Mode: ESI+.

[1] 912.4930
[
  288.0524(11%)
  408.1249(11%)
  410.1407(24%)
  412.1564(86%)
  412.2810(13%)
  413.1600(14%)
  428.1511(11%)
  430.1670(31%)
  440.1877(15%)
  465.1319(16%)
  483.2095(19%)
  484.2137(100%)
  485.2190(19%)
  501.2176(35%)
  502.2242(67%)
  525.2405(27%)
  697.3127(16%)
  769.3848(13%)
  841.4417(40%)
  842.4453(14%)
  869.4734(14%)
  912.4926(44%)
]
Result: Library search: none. Formula: undetermined. Eluted at 8.4 min.

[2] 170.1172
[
  57.0337(1%) <C3H5O+>
  57.0701(1%) <C4H9+>
  58.0289(2%) <C2H4NO+>
  69.0699(2%) <C5H9+>
  72.0444(3%) <C3H6NO+ (loss of C6H10O)>
  83.0127(3%) <C4H3O2+ (loss of C5H13N)>
  83.0855(2%) <C6H11+ (loss of C3H5NO2)>
  84.0443(2%) <C4H6NO+ (loss of C5H10O)>
  85.1011(2%) <C6H13+ (loss of C3H3NO2)>
  89.0708(6%)
  93.0698(2%) <C7H9+ (loss of C2H7NO2)>
  97.0283(5%) <C5H5O2+ (loss of C4H11N)>
  97.0647(3%) <C6H9O+ (loss of C3H7NO)>
  100.0392(2%) <C4H6NO2+ (loss of C5H10)>
  100.1120(2%) <C6H14N+ (loss of C3H2O2)>
  111.0803(3%) <C7H11O+ (loss of C2H5NO)>
  114.0549(8%) <C5H8NO2+ (loss of C4H8)>
  125.0595(1%) <C7H9O2+ (loss of C2H7N)>
  130.0498(2%)
  139.0752(6%) <C8H11O2+ (loss of CH5N)>
  142.1225(12%) <C8H16NO+ (loss of CO)>
  170.1173(100%) <C9H16NO2+ (precursor)>
]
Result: C9H16NO2+; most likely C9H15NO2 as [M+H]+. No structure assigned. Confidence 0.90. Eluted at 8.3 min.

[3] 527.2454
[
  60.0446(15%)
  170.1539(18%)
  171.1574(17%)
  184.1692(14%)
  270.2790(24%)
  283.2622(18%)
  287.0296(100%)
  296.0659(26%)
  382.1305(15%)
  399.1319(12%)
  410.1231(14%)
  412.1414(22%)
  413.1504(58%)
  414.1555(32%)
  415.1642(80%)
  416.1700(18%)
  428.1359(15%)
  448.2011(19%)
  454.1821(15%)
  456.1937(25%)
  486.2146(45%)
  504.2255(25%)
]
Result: Best ion formula, uncertain: C26H39O11+. A better scan would help confirm this. Some main peaks are unassigned, so the spectrum may be mixed. Eluted at 8.3 min.

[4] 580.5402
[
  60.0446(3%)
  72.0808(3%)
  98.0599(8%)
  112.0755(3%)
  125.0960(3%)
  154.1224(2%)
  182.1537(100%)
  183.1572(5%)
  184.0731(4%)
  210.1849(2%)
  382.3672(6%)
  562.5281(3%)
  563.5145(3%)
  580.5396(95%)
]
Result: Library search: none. Tentative formulas, best first: C35H70N3O3+ (score 0.89, explains 89%). The first would be C35H69N3O3 as [M+H]+. Under C35H70N3O3+: main product ions: 382.3672 C24H48NO2+, 182.1537 C11H20NO+, 98.0599 C5H8NO+. Eluted at 8.5 min.

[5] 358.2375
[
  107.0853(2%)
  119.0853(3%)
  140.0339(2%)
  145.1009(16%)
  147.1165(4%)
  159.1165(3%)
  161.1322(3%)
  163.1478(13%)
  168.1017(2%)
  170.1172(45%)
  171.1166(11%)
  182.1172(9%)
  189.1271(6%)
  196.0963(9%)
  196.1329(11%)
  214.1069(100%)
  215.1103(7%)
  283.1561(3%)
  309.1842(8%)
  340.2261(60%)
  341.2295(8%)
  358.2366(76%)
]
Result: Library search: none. Formula: undetermined. Neutral losses: H2O to 340.2261. Fragments with one fitting formula: 171.1166 C13H15+, 170.1172 C9H16NO2+, 163.1478 C12H19+, 145.1009 C11H13+. Eluted at 8.4 min.

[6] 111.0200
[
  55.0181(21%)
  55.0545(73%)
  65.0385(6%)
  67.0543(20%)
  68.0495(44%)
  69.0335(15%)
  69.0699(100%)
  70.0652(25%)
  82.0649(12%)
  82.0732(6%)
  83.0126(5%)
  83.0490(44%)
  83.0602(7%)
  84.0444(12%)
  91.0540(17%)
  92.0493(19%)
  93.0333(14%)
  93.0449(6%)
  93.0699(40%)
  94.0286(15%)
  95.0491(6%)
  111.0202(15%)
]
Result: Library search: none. Formula: undetermined. Fragments with one fitting formula: 83.0126 C4H3O2+, 55.0181 C3H3O+. Eluted at 8.2 min.

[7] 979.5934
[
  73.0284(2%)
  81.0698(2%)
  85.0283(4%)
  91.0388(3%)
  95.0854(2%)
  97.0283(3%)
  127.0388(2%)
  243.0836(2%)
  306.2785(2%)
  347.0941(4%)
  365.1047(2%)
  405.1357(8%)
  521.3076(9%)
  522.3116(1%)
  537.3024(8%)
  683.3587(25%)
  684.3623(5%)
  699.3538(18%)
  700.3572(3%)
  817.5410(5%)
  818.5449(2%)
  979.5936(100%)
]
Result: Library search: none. Formula: undetermined. Neutral losses: C6H10O5 to 817.5410. Fragments with one fitting formula: 127.0388 C6H7O3+, 97.0283 C5H5O2+, 95.0854 C7H11+, 91.0388 C3H7O3+, 85.0283 C4H5O2+, 81.0698 C6H9+, 73.0284 C3H5O2+. Eluted at 8.4 min.

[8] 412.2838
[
  97.0646(4%) <C6H9O+>
  109.1010(4%) <C8H13+>
  119.0853(4%) <C9H11+>
  143.0853(9%) <C11H11+>
  170.1172(18%) <C9H16NO2+>
  182.1173(74%) <C10H16NO2+>
  183.1204(4%)
  196.0964(12%) <C10H14NO3+>
  196.1330(8%) <C11H18NO2+>
  201.1634(5%) <C15H21+>
  213.1634(15%) <C16H21+>
  214.1069(100%)
  215.1104(6%)
  217.1945(9%) <C16H25+>
  224.1640(7%) <C13H22NO2+>
  225.1634(11%) <C17H21+>
  231.1738(10%) <C16H23O+>
  243.1738(4%) <C17H23O+>
  384.2892(9%) <C25H38NO2+ (loss of CO)>
  394.2731(26%) <C26H36NO2+ (loss of H2O)>
  395.2765(5%)
  412.2836(61%) <C26H38NO3+ (precursor)>
]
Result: Composition C26H38NO3+; not identified further. Confidence 0.99. Eluted at 8.4 min.

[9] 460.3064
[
  67.0543(18%) <C5H7+>
  69.0699(14%) <C5H9+>
  81.0698(25%) <C6H9+>
  83.0490(18%) <C5H7O+>
  85.0647(20%) <C5H9O+>
  95.0854(22%) <C7H11+>
  105.0698(20%) <C8H9+>
  109.0283(53%) <C6H5O2+>
  119.0854(14%) <C9H11+>
  124.0392(17%) <C6H6NO2+>
  137.0232(100%) <C7H5O3+>
  138.0183(23%) <C6H4NO3+>
  138.0548(19%) <C7H8NO2+>
  161.0596(25%) <C10H9O2+>
  161.1322(58%) <C12H17+>
  168.1017(23%) <C9H14NO2+>
  179.0701(42%) <C10H11O3+>
  212.0915(19%) <C10H14NO4+>
  261.1846(24%) <C17H25O2+>
  310.2820(16%)
  410.2683(23%) <C26H36NO3+ (loss of CH6O2)>
  428.2788(60%) <C26H38NO4+ (loss of CH4O)>
]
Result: C27H42NO5+; most likely C27H41NO5 as [M+H]+. No structure assigned. A better scan would help confirm this. Confidence 0.83. Eluted at 8.4 min.

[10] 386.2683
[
  95.0854(7%) <C7H11+>
  119.0854(5%) <C9H11+>
  121.1009(3%)
  135.1167(3%)
  147.1166(4%) <C11H15+>
  170.1173(49%) <C9H16NO2+>
  173.1322(28%) <C13H17+>
  175.1478(11%) <C13H19+>
  182.1173(7%) <C10H16NO2+>
  189.1635(6%) <C14H21+>
  191.1792(18%) <C14H23+>
  196.0965(10%) <C10H14NO3+>
  196.1330(27%) <C11H18NO2+>
  199.1478(9%) <C15H19+>
  214.1071(99%)
  215.1105(6%)
  217.1583(4%) <C15H21O+>
  311.1872(5%)
  358.2732(6%) <C23H36NO2+ (loss of CO)>
  368.2576(60%) <C24H34NO2+ (loss of H2O)>
  369.2607(10%)
  386.2680(100%) <C24H36NO3+ (precursor)>
]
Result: C24H36NO3+; most likely C24H35NO3 as [M+H]+. No structure assigned. Confidence 0.92. Eluted at 8.4 min.

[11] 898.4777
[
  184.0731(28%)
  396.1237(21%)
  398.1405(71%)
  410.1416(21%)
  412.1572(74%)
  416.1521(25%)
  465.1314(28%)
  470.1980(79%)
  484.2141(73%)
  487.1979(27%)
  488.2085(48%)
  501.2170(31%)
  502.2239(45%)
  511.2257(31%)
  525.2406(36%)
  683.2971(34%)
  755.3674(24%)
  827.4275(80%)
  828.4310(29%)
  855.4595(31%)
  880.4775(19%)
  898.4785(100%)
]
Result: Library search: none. Formula: undetermined. Eluted at 8.5 min.

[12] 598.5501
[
  67.0542(2%)
  72.0807(4%)
  81.0698(2%)
  98.0599(3%)
  182.1538(6%) <C11H20NO+>
  200.1643(100%) <C11H22NO2+>
  201.1677(5%)
  382.3672(7%) <C24H48NO2+>
  598.5515(86%) <C35H72N3O4+ (precursor)>
]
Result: Best ion formula, uncertain: C35H72N3O4+. Confidence 0.50. Eluted at 8.4 min.

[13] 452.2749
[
  124.0731(1%)
  163.0238(4%) <C6H6NNaO3+•>
  177.0394(1%)
  182.1173(2%) <C10H16NO2+>
  236.0890(42%) <C10H15NNaO4+>
  237.0925(2%)
  257.1872(3%) <C16H26NaO+>
  309.1822(2%) <C19H26NaO2+>
  310.1403(1%)
  325.1643(4%) <C18H24NNaO3+•>
  380.2189(10%) <C22H31NNaO3+ (loss of C4H8O)>
  381.2261(5%) <C22H32NNaO3+•>
  382.2337(2%)
  394.2739(1%)
  408.2523(1%)
  410.2658(6%) <C24H37NNaO3+ (loss of C2H2O)>
  411.2693(2%)
  412.2837(1%)
  434.2659(14%) <C26H37NNaO3+ (loss of H2O)>
  435.2690(2%)
  452.2765(100%) <C26H39NNaO4+ (precursor)>
]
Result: C26H39NNaO4+; most likely C26H39NO4 as [M+Na]+. No structure assigned. Confidence 0.75. Eluted at 8.3 min.

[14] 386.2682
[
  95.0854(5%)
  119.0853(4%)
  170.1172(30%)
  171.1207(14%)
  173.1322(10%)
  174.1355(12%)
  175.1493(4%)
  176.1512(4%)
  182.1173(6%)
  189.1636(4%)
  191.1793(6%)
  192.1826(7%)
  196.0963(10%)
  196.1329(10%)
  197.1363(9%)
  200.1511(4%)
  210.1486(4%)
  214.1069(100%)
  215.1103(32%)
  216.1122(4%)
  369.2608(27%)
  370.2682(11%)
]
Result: Composition C24H36NO3+; not identified further. A better scan would help confirm this. Some main peaks are unassigned, so the spectrum may be mixed. Eluted at 8.3 min.

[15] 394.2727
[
  57.0700(3%)
  95.0852(3%)
  112.0390(2%)
  126.0546(4%)
  143.0852(17%) <C11H11+>
  155.0851(4%) <C12H11+>
  157.1007(3%)
  168.1014(5%) <C9H14NO2+>
  170.1171(13%) <C9H16NO2+>
  171.1166(3%)
  182.1171(100%) <C10H16NO2+>
  183.1200(6%)
  185.1318(2%)
  196.1328(5%) <C11H18NO2+>
  199.1475(5%) <C15H19+>
  213.1631(27%) <C16H21+>
  214.1666(2%)
  225.1630(18%) <C17H21+>
  265.1580(3%)
  267.1735(2%)
  394.2725(75%) <C26H36NO2+ (precursor)>
]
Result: Best ion formula, uncertain: C26H36NO2+. Confidence 0.64. Eluted at 8.2 min.

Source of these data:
Organism: Alternaria
MS platform: Q Exactive
Time: 3 weeks
Material: fungal culture extract
Method: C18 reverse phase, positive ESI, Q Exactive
Extract: ethyl acetate
Data set: Chemical and Genetic Fungal Diversity
